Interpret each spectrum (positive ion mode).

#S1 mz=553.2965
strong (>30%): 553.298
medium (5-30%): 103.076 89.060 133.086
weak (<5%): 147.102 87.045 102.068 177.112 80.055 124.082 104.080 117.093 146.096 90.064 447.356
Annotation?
C24H50KO11+; most likely C24H50O11 as [M+K]+. No structure assigned. Class: Organooxygen compounds. Another ion of the same compound would help confirm this. Confidence 0.85. Retention time: 221 s.

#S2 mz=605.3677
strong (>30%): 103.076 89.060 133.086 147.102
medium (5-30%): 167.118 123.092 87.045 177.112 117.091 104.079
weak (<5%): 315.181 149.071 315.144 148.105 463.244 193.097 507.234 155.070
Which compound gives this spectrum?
Low-mass fragments fit 123.092 C7H11N2+, 89.060 C4H9O2+, 87.045 C4H7O2+. Commonly read as 89.060 (polyethylene glycol unit), though other structures fit. Retention time: 236 s.

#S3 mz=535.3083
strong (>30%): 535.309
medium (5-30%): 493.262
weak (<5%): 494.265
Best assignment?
[M+Na]+ of C24H48O11; best candidate, uncertain: C=CCOCCOCCOCCOCCOCCOCCOCCOCCOCCOCCOC. This scan alone may not settle the call. Confidence 0.51. Retention time: 210 s.
Chance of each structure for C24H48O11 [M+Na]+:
C=CCOCCOCCOCCOCCOCCOCCOCCOCCOCCOCCOC (0.51)
not listed (0.49)

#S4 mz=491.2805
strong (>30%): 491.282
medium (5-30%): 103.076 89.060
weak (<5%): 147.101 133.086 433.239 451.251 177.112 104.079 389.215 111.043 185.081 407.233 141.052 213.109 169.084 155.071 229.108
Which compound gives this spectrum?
Ion formula probably C22H44NaO10+. Confidence 0.69. Retention time: 233 s.

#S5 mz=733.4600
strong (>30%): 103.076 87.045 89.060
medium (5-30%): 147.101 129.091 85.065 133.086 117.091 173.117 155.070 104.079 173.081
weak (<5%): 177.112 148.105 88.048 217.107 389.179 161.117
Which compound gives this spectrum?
Ion formula probably C34H69O16+. Confidence 0.50. Retention time: 227 s.
Chance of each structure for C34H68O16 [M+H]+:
C=CCOCCOCCOCCOCCOCCOCCOCCOCCOCCOCCOCCOCCOCCOCCOCCOC (0.31)
COCCOCCOCCOCCOCCOCCOCCOCCOCCOCCOCCOCCOCCOCCOC1CCCCO1 (in silico) (0.03)
not listed (0.66)

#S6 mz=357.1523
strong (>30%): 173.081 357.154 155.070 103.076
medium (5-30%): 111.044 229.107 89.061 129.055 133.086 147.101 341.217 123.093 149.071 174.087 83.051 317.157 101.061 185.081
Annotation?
Ion formula probably C17H25O8+. Confidence 0.75. Retention time: 210 s.

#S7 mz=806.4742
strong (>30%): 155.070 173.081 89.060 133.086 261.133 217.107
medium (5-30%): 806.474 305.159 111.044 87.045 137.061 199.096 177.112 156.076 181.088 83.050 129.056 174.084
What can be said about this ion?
Ion formula probably C36H72NO18+. Confidence 0.55. Retention time: 231 s.
Chance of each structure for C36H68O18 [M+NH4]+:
CC(C)(C)OC(=O)COCCOCCOCCOCCOCCOCCOCCOCCOCCOCCOCCOCCOC(=O)CCCCC(=O)O (0.23)
not listed (0.77)

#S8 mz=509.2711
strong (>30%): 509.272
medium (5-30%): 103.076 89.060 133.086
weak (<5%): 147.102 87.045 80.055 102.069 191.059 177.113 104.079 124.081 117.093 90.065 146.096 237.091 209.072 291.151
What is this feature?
Ion formula probably C22H46KO10+. Another ion of the same compound would help confirm this. Confidence 0.64. Retention time: 217 s.

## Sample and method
Species: Homo sapiens
Acquired on: Q Exactive
Preparation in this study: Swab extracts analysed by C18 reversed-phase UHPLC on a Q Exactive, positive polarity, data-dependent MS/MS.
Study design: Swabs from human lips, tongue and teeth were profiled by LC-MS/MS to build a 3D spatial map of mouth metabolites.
Method: C18 RP-UHPLC, Q Exactive, positive mode
Material: mouth swab
Study: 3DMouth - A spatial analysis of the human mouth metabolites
